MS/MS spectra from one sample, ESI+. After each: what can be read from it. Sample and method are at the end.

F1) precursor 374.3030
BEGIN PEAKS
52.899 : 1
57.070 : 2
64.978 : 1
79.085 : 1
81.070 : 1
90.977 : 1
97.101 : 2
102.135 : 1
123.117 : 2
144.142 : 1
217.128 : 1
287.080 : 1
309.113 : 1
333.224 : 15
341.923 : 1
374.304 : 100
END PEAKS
The ion is C22H41NNaO2+. This ion alone may not settle the call. Retention time: 5.6 min.

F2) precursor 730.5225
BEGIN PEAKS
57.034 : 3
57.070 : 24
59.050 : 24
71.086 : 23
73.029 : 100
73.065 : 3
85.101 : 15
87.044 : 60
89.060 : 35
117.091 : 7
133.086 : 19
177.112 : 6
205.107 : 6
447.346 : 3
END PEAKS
Small ions: 133.086 C6H13O3+, 117.091 C6H13O2+, 89.060 C4H9O2+, 87.044 C4H7O2+, 85.101 C6H13+, 73.029 C3H5O2+, 71.086 C5H11+, 59.050 C3H7O+, 57.070 C4H9+. Often a marker: 133.086 (polyethylene glycol unit), 89.060 (polyethylene glycol unit); isomers are possible. Candidate ion formulas, none certain: C36H77NO11P+ (score 0.18, explains 97%). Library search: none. Retention time: 5.6 min.

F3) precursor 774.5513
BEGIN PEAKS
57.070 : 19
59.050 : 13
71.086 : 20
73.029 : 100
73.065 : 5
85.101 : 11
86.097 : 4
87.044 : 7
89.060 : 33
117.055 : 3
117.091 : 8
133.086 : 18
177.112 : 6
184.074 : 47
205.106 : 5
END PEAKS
Small ions: 133.086 C6H13O3+, 117.091 C6H13O2+, 89.060 C4H9O2+, 87.044 C4H7O2+, 85.101 C6H13+, 73.065 C4H9O+, 73.029 C3H5O2+, 71.086 C5H11+, 59.050 C3H7O+, 57.070 C4H9+. Often a marker: 133.086 (polyethylene glycol unit), 89.060 (polyethylene glycol unit); isomers are possible. No confident formula. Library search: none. Retention time: 5.6 min.

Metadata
Organism or sample type: Homo sapiens
MS platform: Q Exactive
Method: C18 positive ESI, Q Exactive
Material: standard mix of compounds
Run type: standard
Study: Amerindians UrbanizationGradient
